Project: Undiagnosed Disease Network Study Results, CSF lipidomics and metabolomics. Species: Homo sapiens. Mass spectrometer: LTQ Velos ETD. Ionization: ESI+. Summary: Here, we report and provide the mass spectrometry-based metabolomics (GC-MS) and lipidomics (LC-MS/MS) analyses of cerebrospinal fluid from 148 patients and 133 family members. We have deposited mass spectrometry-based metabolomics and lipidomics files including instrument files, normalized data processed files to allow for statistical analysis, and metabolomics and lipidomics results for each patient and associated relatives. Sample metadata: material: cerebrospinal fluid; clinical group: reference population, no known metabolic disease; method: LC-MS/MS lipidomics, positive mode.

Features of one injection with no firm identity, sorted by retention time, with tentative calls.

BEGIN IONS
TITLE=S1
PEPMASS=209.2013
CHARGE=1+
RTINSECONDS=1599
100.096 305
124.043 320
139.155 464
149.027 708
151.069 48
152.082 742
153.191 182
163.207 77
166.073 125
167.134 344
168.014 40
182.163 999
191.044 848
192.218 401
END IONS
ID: Tentative composition C13H25N2+. A better scan would help confirm this.

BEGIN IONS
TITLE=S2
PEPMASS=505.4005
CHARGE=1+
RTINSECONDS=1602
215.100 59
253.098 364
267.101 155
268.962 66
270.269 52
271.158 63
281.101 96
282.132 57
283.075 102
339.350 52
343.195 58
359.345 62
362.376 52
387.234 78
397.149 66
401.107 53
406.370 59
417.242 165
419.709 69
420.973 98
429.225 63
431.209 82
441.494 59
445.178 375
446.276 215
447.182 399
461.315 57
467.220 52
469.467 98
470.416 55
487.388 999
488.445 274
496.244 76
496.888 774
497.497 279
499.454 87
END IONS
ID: Tentative composition C30H53N2O4+.

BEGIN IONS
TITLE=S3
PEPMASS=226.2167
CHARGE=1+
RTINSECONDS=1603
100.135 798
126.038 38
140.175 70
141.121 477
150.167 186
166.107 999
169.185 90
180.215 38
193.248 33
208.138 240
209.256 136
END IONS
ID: Tentative composition C14H28NO+. A better scan would help confirm this.

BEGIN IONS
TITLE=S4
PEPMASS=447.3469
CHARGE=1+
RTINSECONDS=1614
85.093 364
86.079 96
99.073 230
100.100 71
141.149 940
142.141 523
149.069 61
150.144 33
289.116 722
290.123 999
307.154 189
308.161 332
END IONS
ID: Ion formula C28H47O4+; adduct and structure open. A better scan would help confirm this. Much of the strong signal is not assigned to this ion.

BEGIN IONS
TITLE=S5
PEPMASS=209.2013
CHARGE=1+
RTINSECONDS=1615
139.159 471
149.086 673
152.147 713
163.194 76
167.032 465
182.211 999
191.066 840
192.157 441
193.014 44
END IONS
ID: Ion formula C13H25N2+; adduct and structure open. A better scan would help confirm this.

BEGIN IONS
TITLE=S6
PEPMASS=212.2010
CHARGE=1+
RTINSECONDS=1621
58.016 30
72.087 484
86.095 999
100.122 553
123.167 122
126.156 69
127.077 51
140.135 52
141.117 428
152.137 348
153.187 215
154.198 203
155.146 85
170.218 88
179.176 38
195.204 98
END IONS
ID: Tentative composition C13H26NO+. Much of the strong signal is not assigned to this ion.

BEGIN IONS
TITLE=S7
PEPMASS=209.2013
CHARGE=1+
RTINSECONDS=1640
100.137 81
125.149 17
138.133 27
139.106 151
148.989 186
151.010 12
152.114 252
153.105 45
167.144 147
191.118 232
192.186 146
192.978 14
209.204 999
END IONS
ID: Tentative composition C13H25N2+. A better scan would help confirm this.

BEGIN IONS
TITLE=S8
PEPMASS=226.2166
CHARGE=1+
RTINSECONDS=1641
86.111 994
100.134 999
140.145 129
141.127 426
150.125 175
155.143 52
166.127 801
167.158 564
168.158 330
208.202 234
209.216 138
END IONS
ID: Tentative composition C14H28NO+. A better scan would help confirm this.

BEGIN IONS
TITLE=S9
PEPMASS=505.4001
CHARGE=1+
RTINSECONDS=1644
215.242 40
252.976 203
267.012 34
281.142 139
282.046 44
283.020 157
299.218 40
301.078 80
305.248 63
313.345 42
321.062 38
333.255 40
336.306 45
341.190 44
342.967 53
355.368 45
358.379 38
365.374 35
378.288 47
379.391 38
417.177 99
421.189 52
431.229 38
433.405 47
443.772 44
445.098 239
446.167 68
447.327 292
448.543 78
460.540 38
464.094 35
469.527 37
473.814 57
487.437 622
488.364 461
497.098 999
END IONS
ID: Tentative composition C30H53N2O4+. A better scan would help confirm this. Much of the strong signal is not assigned to this ion.

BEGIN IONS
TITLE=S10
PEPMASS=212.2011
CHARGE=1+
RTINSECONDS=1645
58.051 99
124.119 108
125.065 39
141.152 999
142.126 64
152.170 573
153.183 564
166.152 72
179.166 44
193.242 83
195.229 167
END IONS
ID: Tentative composition C13H26NO+.

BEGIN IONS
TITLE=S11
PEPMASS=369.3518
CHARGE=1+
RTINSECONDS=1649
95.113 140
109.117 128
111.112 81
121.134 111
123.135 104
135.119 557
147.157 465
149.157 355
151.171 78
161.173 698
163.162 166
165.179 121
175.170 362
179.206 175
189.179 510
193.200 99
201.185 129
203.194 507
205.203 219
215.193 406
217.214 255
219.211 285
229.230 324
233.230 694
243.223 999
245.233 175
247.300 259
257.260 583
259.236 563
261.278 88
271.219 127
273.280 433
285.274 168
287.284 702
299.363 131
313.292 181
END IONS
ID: Ion formula C27H45+; adduct and structure open. A better scan would help confirm this. Much of the strong signal is not assigned to this ion.

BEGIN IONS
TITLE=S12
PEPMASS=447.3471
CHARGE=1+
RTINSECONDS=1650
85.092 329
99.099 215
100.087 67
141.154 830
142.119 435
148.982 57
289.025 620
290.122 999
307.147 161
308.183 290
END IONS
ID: Tentative composition C28H47O4+. A better scan would help confirm this. Much of the strong signal is not assigned to this ion.

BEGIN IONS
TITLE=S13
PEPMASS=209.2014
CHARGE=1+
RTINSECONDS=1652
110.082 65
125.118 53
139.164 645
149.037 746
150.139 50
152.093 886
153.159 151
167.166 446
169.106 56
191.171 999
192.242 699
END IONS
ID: Ion formula C13H25N2+; adduct and structure open. A better scan would help confirm this.

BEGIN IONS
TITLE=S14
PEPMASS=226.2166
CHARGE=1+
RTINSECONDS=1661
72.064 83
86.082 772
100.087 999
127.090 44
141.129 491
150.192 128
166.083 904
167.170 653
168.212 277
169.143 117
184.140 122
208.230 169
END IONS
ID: Tentative composition C14H28NO+. A better scan would help confirm this.

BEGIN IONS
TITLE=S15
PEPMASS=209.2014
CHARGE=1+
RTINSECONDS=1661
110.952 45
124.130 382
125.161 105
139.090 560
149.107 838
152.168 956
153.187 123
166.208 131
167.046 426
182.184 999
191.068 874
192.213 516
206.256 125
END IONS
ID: Tentative composition C13H25N2+. A better scan would help confirm this.

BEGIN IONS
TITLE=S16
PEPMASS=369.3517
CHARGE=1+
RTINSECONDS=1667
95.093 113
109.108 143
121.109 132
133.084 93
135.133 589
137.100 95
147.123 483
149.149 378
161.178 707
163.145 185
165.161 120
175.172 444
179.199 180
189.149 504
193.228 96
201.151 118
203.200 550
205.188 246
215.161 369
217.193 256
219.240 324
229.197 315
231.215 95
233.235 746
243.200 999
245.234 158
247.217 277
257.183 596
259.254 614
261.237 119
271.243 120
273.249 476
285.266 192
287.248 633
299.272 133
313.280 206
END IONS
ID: Ion formula C27H45+; adduct and structure open. A better scan would help confirm this. Much of the strong signal is not assigned to this ion.
